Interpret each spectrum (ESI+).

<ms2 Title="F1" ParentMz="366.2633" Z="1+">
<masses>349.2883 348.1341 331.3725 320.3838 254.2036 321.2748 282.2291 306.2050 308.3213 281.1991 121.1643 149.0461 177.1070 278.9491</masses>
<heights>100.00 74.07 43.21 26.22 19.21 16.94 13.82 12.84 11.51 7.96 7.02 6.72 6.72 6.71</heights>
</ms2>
Ion formula probably C21H36NO4+. Much of the strong signal is not assigned to this ion. tR 14.5 min.

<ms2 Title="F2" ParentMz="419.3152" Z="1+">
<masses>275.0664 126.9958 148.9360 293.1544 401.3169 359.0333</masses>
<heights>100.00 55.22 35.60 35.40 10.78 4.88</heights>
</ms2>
Ion formula C26H43O4+; adduct and structure open. A better scan would help confirm this. Much of the strong signal is not assigned to this ion. tR 18.2 min.

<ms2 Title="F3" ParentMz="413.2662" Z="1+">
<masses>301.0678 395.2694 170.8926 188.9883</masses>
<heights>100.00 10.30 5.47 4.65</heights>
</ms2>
Ion formula probably C24H38NaO4+. A better scan would help confirm this. Much of the strong signal is not assigned to this ion. tR 13.2 min.

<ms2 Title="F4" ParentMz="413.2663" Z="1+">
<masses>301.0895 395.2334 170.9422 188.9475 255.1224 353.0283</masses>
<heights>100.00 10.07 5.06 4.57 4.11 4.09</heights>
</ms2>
Ion formula probably C24H38NaO4+. Another ion of the same compound would help confirm this. Much of the strong signal is not assigned to this ion. tR 14.4 min.

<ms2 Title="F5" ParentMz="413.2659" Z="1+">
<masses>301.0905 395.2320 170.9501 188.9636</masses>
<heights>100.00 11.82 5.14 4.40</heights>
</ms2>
Ion formula probably C24H38NaO4+. Another ion of the same compound would help confirm this. Much of the strong signal is not assigned to this ion. tR 15.3 min.

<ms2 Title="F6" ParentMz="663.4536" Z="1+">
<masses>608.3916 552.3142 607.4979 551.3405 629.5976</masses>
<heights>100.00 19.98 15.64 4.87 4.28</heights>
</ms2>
Ion formula C42H64O4P+; adduct and structure open. A better scan would help confirm this. Much of the strong signal is not assigned to this ion. tR 17.4 min.

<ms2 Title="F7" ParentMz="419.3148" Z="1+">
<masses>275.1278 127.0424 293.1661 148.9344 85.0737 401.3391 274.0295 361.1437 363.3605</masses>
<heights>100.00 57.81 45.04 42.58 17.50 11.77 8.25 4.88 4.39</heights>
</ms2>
Ion formula C26H43O4+; adduct and structure open. A better scan would help confirm this. Much of the strong signal is not assigned to this ion. tR 16.2 min.

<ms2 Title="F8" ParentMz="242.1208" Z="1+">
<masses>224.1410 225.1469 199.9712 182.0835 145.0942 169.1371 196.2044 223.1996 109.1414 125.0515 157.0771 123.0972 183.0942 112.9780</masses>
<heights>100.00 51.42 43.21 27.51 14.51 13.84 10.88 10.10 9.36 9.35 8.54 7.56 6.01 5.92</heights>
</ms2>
Ion formula probably C12H20NO2S+. A better scan would help confirm this. Much of the strong signal is not assigned to this ion. tR 17.7 min.

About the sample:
Instrument: LTQ Velos ETD
Run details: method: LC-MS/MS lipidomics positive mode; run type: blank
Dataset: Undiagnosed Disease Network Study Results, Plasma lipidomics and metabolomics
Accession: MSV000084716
